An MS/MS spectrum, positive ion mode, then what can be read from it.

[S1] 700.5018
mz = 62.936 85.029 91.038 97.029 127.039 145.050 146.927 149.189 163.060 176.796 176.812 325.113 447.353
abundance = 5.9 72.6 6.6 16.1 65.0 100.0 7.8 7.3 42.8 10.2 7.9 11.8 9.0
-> Fragments with one fitting formula: 97.029 C5H5O2+, 91.038 C3H7O3+, 85.029 C4H5O2+. No formula scored well. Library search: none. tR 26 s.

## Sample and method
Mass spectrometer: Q Exactive
Preparation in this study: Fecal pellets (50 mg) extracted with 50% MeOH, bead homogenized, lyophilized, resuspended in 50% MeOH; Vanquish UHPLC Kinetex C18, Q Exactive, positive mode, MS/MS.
Run type: medium control
Treatment: prebiotic diet (GOS and PDX)
Material: food
Data set: ONR RatStudy
Repository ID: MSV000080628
